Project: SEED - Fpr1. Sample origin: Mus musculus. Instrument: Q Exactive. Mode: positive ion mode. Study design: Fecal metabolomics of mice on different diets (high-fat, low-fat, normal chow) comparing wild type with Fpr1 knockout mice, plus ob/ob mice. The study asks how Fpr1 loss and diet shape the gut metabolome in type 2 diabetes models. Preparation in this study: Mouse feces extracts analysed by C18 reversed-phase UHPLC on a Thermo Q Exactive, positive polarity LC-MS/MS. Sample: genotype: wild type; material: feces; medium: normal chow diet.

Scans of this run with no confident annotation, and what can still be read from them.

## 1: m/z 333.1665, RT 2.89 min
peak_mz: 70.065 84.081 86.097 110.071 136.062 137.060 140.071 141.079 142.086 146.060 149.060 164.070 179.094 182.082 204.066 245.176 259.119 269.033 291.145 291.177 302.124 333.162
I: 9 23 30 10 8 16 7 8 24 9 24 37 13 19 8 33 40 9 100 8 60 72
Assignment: Precursor loses CH5N to 302.124. Low-mass fragments fit 142.086 C7H12NO2+, 140.071 C7H10NO2+, 136.062 C5H6N5+, 110.071 C5H8N3+, 86.097 C5H12N+, 84.081 C5H10N+, 70.065 C4H8N+. Often a marker: 86.097 (leucine or isoleucine immonium), 84.081 (lysine or pipecolate immonium); isomers are possible. Formula candidates: C15H21N6O3+ (94% of fragment height). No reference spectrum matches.

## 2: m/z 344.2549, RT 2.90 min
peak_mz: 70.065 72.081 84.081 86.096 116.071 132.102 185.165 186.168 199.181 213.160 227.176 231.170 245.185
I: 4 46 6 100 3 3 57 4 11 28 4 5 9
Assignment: [M+H]+ of C17H33N3O4; a weak lead is Val-Leu-Ile, CCC(C)C(NC(=O)C(CC(C)C)NC(=O)C(N)C(C)C)C(=O)O or something close to it. (p = 0.52).
Peak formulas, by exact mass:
70.065 = C4H8N+
72.081 = C4H10N+
84.081 = C5H10N+
86.096 = C5H12N+
185.165 = C10H21N2O+
199.181 = C11H23N2O+
213.160 = C11H21N2O2+
231.170 = C11H23N2O3+
245.185 = C12H25N2O3+
Chance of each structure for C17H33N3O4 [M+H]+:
Val-Ile-Ile, CCC(C)C(NC(=O)C(NC(=O)C(N)C(C)C)C(C)CC)C(=O)O: 0.06
Val-Ile-Leu, CCC(C)C(NC(=O)C(N)C(C)C)C(=O)NC(CC(C)C)C(=O)O: 0.04
Val-Leu-Ile, CCC(C)C(NC(=O)C(CC(C)C)NC(=O)C(N)C(C)C)C(=O)O: 0.03
none of these: 0.87

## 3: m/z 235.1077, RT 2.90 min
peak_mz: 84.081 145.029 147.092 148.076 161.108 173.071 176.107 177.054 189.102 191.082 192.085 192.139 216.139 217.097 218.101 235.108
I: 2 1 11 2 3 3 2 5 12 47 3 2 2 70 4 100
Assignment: [M+H]+ of C12H14N2O3; best candidate, uncertain: 4-(2-hydroxyethyl)-6,7-dimethyl-1H-quinoxaline-2,3-dione, Cc1cc2[nH]c(=O)c(=O)n(CCO)c2cc1C. (p = 0.56).
Peak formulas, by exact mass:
147.092 = C9H11N2+
161.108 = C10H13N2+
177.054 = C10H9O3+
189.102 = C11H13N2O+
191.082 = C10H11N2O2+
217.097 = C12H13N2O2+
235.108 = C12H15N2O3+ (precursor)
Chance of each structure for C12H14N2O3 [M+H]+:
4-(2-hydroxyethyl)-6,7-dimethyl-1H-quinoxaline-2,3-dione, Cc1cc2[nH]c(=O)c(=O)n(CCO)c2cc1C: 0.56
none of these: 0.44

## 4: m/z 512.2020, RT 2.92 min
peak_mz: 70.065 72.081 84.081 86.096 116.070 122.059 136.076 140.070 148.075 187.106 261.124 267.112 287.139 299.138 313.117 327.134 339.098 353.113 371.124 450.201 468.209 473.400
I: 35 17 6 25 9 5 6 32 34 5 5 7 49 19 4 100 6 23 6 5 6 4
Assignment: Tentative composition C26H30N3O8+. (p = 0.75).
Peak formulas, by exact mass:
70.065 = C4H8N+
72.081 = C4H10N+
84.081 = C5H10N+
86.096 = C5H12N+
116.070 = C5H10NO2+
136.076 = C8H10NO+
140.070 = C7H10NO2+
148.075 = C9H10NO+
261.124 = C14H17N2O3+
267.112 = C16H15N2O2+
287.139 = C16H19N2O3+
299.138 = C17H19N2O3+
313.117 = C17H17N2O4+
327.134 = C18H19N2O4+
339.098 = C18H15N2O5+
353.113 = C19H17N2O5+
371.124 = C19H19N2O6+
450.201 = C25H28N3O5+

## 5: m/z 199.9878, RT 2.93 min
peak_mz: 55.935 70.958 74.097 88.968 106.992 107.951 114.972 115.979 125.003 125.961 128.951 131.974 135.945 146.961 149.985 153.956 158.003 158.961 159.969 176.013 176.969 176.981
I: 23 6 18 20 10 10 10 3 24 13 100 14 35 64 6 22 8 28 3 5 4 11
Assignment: Reads as inorganic or metal-containing ion. (p = 0.80)

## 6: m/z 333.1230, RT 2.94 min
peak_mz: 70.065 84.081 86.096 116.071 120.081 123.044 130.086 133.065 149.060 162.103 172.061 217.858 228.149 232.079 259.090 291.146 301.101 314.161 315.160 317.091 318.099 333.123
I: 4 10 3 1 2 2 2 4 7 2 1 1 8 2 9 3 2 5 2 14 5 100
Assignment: Tentative composition C20H17N2O3+. A better scan would help confirm this.

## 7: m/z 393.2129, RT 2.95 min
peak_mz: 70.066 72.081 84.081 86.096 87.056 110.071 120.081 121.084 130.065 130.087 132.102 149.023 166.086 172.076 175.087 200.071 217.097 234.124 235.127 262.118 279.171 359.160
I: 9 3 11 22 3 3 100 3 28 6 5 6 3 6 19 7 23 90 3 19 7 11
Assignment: [M+H]+ of C19H28N4O5; a weak lead is Asn-Phe-Leu, CC(C)CC(NC(=O)C(Cc1ccccc1)NC(=O)C(N)CC(N)=O)C(=O)O or something close to it. (p = 0.53).
Peak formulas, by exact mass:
70.066 = C4H8N+
84.081 = C5H10N+
86.096 = C5H12N+
120.081 = C8H10N+
130.065 = C9H8N+
130.087 = C6H12NO2+
132.102 = C6H14NO2+
149.023 = C8H5O3+
172.076 = C11H10NO+
175.087 = C10H11N2O+
200.071 = C12H10NO2+
217.097 = C12H13N2O2+
234.124 = C12H16N3O2+
262.118 = C13H16N3O3+
279.171 = C15H23N2O3+
Chance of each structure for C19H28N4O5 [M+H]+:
Asn-Phe-Leu, CC(C)CC(NC(=O)C(Cc1ccccc1)NC(=O)C(N)CC(N)=O)C(=O)O: 0.32
Asn-Phe-Ile, CCC(C)C(NC(=O)C(Cc1ccccc1)NC(=O)C(N)CC(N)=O)C(=O)O: 0.09
none of these: 0.59

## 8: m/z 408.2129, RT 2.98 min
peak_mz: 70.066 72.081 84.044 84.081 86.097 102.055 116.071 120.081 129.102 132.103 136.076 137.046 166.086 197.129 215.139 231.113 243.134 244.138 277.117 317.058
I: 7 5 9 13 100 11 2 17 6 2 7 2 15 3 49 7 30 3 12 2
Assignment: [M+H]+ of C20H29N3O6; a weak lead is Ile-Glu-Phe, CCC(C)C(N)C(=O)NC(CCC(=O)O)C(=O)NC(Cc1ccccc1)C(=O)O or something close to it. (p = 0.53).
Peak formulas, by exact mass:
70.066 = C4H8N+
72.081 = C4H10N+
84.044 = C4H6NO+
84.081 = C5H10N+
86.097 = C5H12N+
102.055 = C4H8NO2+
120.081 = C8H10N+
129.102 = C6H13N2O+
136.076 = C8H10NO+
166.086 = C9H12NO2+
215.139 = C10H19N2O3+
231.113 = C13H15N2O2+
243.134 = C11H19N2O4+
277.117 = C14H17N2O4+
Chance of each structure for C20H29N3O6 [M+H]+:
Ile-Glu-Phe, CCC(C)C(N)C(=O)NC(CCC(=O)O)C(=O)NC(Cc1ccccc1)C(=O)O: 0.34
Leu-Glu-Phe, CC(C)CC(N)C(=O)NC(CCC(=O)O)C(=O)NC(Cc1ccccc1)C(=O)O: 0.09
Glu-Ile-Phe, CCC(C)C(NC(=O)C(N)CCC(=O)O)C(=O)NC(Cc1ccccc1)C(=O)O: 0.04
none of these: 0.53

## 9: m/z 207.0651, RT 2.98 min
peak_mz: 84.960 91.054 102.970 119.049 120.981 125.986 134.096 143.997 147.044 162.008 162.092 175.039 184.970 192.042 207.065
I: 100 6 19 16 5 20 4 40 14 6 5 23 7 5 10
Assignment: Likely calcium adduct ion: CaC5H15N2O4+. (p = 0.87)

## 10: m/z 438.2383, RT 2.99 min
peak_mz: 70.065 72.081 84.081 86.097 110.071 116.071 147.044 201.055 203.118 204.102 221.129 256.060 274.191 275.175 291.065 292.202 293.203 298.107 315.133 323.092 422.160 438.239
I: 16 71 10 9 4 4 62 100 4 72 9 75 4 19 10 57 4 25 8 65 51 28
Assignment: Likely Dicoumaroyl Spermidine, O=C(C=Cc1ccc(O)cc1)NCCCCNCCCNC(=O)C=Cc1ccc(O)cc1 or a close isomer (C25H31N3O4, [M+H]+). A better scan would help confirm this. (p = 0.74).
Peak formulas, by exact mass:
70.065 = C4H8N+
72.081 = C4H10N+
84.081 = C5H10N+
86.097 = C5H12N+
116.071 = C5H10NO2+
147.044 = C9H7O2+
201.055 = C12H9O3+
204.102 = C12H14NO2+
221.129 = C12H17N2O2+
256.060 = C14H10NO4+
275.175 = C16H23N2O2+
292.202 = C16H26N3O2+
298.107 = C17H16NO4+
315.133 = C17H19N2O4+
438.239 = C25H32N3O4+ (precursor)
Chance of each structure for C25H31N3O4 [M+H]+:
Dicoumaroyl Spermidine, O=C(C=Cc1ccc(O)cc1)NCCCCNCCCNC(=O)C=Cc1ccc(O)cc1: 0.37
O=C1CC(c2ccc(O)cc2)NCCCN(C(=O)C=Cc2ccc(O)cc2)CCCCN1: 0.09
none of these: 0.54

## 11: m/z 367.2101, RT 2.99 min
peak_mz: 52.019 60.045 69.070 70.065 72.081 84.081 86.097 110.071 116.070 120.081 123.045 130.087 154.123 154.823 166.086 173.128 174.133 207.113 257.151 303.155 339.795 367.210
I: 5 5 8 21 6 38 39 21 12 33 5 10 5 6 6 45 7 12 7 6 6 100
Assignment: Low-mass fragments fit 173.128 C8H17N2O2+, 154.123 C9H16NO+, 130.087 C6H12NO2+, 120.081 C8H10N+, 116.070 C5H10NO2+, 110.071 C5H8N3+, 86.097 C5H12N+, 84.081 C5H10N+, 72.081 C4H10N+, 70.065 C4H8N+, 69.070 C5H9+, 60.045 C2H6NO+, 52.019 C3H2N+. Often a marker: 120.081 (phenylalanine immonium), 110.071 (histidine immonium), 86.097 (leucine or isoleucine immonium); isomers are possible. No formula scored well. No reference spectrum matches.

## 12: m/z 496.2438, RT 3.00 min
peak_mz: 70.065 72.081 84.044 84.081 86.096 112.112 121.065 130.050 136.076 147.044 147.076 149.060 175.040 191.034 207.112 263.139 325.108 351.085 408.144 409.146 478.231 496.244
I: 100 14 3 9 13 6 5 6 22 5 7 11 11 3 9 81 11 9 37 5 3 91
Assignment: Likely formula C27H33N3O6 ([M+H]+, ion C27H34N3O6+). A better scan would help confirm this. (p = 0.91).
Peak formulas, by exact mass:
70.065 = C4H8N+
72.081 = C4H10N+
84.081 = C5H10N+
86.096 = C5H12N+
112.112 = C7H14N+
121.065 = C8H9O+
130.050 = C5H8NO3+
136.076 = C8H10NO+
147.044 = C9H7O2+
147.076 = C5H11N2O3+
149.060 = C9H9O2+
175.040 = C10H7O3+
263.139 = C14H19N2O3+
325.108 = C19H17O5+
351.085 = C20H15O6+
408.144 = C23H22NO6+
496.244 = C27H34N3O6+ (precursor)
Chance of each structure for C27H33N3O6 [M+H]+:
COc1ccc2cc1Oc1cc(cc(OC)c1O)C=CC(=O)NCCCCNCCCNC(=O)C=C2: 0.06
COc1cc2ccc1Oc1cc(cc(OC)c1O)C=CC(=O)NCCCCNCCCNC(=O)C=C2 (in silico): 0.04
COc1c2ccc(c1OC)Oc1cc(ccc1O)C=CC(=O)NCCCNCCCCNC(=O)C=C2: 0.03
none of these: 0.87

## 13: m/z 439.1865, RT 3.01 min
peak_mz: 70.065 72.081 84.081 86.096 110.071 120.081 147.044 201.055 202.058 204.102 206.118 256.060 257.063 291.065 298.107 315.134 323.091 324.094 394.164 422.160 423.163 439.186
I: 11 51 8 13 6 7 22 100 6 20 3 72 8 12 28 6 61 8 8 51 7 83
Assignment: Likely formula C24H26N2O6 ([M+H]+, ion C24H27N2O6+). (p = 0.86).
Peak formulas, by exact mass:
70.065 = C4H8N+
72.081 = C4H10N+
84.081 = C5H10N+
86.096 = C5H12N+
120.081 = C8H10N+
147.044 = C9H7O2+
201.055 = C12H9O3+
204.102 = C12H14NO2+
256.060 = C14H10NO4+
291.065 = C18H11O4+
298.107 = C17H16NO4+
315.134 = C17H19N2O4+
323.091 = C19H15O5+
394.164 = C23H24NO5+
422.160 = C24H24NO6+
439.186 = C24H27N2O6+ (precursor)

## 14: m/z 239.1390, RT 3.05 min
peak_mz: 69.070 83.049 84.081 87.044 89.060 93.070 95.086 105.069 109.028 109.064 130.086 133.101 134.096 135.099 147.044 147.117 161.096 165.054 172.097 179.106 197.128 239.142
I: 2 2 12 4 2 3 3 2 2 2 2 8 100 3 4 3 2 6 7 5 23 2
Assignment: Likely formula C12H18N2O3 ([M+H]+, ion C12H19N2O3+). (p = 0.83).
Peak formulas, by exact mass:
84.081 = C5H10N+
133.101 = C10H13+
134.096 = C9H12N+
165.054 = C9H9O3+
172.097 = C8H14NO3+
197.128 = C10H17N2O2+
Chance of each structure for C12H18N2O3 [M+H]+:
CC(=O)NC(CCCCn1cccc1)C(=O)O (in silico): 0.18
none of these: 0.82

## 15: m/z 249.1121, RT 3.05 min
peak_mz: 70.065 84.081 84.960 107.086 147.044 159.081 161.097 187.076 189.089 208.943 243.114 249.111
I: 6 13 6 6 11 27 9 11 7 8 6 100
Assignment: Low-mass fragments fit 107.086 C8H11+, 84.081 C5H10N+, 70.065 C4H8N+. Often a marker: 84.081 (lysine or pipecolate immonium), 70.065 (proline immonium); isomers are possible. No formula scored well. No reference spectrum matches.

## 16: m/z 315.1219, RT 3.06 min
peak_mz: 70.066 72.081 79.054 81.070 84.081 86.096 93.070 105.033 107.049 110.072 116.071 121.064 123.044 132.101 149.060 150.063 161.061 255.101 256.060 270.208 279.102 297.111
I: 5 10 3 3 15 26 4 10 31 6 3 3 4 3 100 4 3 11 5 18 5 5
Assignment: Precursor loses C2H4O2 to 255.101. Low-mass fragments fit 107.049 C7H7O+, 86.096 C5H12N+, 84.081 C5H10N+, 72.081 C4H10N+. Often a marker: 86.096 (leucine or isoleucine immonium); isomers are possible. No formula scored well. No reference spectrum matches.

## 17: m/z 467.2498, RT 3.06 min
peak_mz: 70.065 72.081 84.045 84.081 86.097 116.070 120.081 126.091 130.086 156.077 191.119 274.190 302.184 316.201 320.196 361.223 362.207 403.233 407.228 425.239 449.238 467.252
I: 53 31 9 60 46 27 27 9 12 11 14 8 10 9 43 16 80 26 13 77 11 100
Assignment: Likely formula C22H34N4O7 ([M+H]+, ion C22H35N4O7+). A better scan would help confirm this. (p = 0.83).
Peak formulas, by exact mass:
70.065 = C4H8N+
72.081 = C4H10N+
84.045 = C4H6NO+
84.081 = C5H10N+
86.097 = C5H12N+
116.070 = C5H10NO2+
120.081 = C8H10N+
126.091 = C7H12NO+
130.086 = C6H12NO2+
156.077 = C6H10N3O2+
316.201 = C18H26N3O2+
320.196 = C17H26N3O3+
362.207 = C19H28N3O4+
403.233 = C21H31N4O4+
407.228 = C20H31N4O5+
425.239 = C20H33N4O6+
449.238 = C22H33N4O6+
467.252 = C22H35N4O7+ (precursor)

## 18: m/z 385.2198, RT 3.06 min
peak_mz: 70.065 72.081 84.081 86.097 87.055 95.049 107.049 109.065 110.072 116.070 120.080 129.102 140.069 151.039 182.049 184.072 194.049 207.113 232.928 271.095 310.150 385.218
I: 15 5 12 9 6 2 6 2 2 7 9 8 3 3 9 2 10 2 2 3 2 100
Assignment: Low-mass fragments fit 120.080 C8H10N+, 116.070 C5H10NO2+, 109.065 C7H9O+, 107.049 C7H7O+, 87.055 C3H7N2O+, 86.097 C5H12N+, 84.081 C5H10N+, 72.081 C4H10N+, 70.065 C4H8N+. Often a marker: 120.080 (phenylalanine immonium), 84.081 (lysine or pipecolate immonium), 70.065 (proline immonium); isomers are possible. No formula scored well. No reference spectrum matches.

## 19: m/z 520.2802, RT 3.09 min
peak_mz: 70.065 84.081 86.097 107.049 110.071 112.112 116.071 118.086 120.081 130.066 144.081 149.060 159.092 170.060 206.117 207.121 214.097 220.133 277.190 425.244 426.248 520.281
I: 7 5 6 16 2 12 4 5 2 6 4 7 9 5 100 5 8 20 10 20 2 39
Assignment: Low-mass fragments fit 159.092 C10H11N2+, 130.066 C9H8N+, 118.086 C5H12NO2+, 112.112 C7H14N+, 107.049 C7H7O+, 86.097 C5H12N+, 70.065 C4H8N+. Formula candidates: C30H38N3O5+ (98% of fragment height). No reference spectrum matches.

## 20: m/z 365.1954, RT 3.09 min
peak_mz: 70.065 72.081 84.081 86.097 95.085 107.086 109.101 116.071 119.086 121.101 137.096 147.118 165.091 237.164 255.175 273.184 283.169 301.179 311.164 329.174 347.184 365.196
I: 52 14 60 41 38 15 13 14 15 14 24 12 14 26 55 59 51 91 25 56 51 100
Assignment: Precursor loses 2 H2O to 329.174, 3 H2O to 311.164, CH2O2 + H2O to 301.179. Low-mass fragments fit 137.096 C9H13O+, 121.101 C9H13+, 119.086 C9H11+, 116.071 C5H10NO2+, 109.101 C8H13+, 107.086 C8H11+, 95.085 C7H11+, 86.097 C5H12N+, 84.081 C5H10N+, 72.081 C4H10N+, 70.065 C4H8N+. Often a marker: 86.097 (leucine or isoleucine immonium), 84.081 (lysine or pipecolate immonium), 70.065 (proline immonium); isomers are possible. No formula scored well. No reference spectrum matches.

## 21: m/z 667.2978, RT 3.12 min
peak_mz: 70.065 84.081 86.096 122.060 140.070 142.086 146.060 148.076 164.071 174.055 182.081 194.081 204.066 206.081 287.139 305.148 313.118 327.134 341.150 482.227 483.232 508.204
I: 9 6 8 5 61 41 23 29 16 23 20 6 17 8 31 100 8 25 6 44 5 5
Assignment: Likely formula C34H42N4O10 ([M+H]+, ion C34H43N4O10+). (p = 0.77).
Peak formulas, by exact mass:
70.065 = C4H8N+
84.081 = C5H10N+
86.096 = C5H12N+
122.060 = C7H8NO+
140.070 = C7H10NO2+
142.086 = C7H12NO2+
146.060 = C9H8NO+
148.076 = C9H10NO+
164.071 = C9H10NO2+
174.055 = C10H8NO2+
182.081 = C9H12NO3+
194.081 = C10H12NO3+
204.066 = C11H10NO3+
206.081 = C11H12NO3+
287.139 = C16H19N2O3+
305.148 = C16H21N2O4+
313.118 = C17H17N2O4+
327.134 = C18H19N2O4+
341.150 = C19H21N2O4+
482.227 = C26H32N3O6+

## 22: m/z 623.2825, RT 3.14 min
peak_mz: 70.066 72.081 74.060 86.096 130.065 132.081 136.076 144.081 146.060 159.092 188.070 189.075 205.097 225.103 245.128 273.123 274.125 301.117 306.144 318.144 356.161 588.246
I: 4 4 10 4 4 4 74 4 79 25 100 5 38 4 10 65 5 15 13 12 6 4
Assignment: Tentative composition C31H39N6O8+. (p = 0.76).
Peak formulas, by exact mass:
72.081 = C4H10N+
74.060 = C3H8NO+
86.096 = C5H12N+
136.076 = C8H10NO+
146.060 = C9H8NO+
159.092 = C10H11N2+
188.070 = C11H10NO2+
205.097 = C11H13N2O2+
225.103 = C14H13N2O+
245.128 = C14H17N2O2+
273.123 = C15H17N2O3+
301.117 = C16H17N2O4+
306.144 = C15H20N3O4+
318.144 = C16H20N3O4+
356.161 = C19H22N3O4+
588.246 = C31H34N5O7+
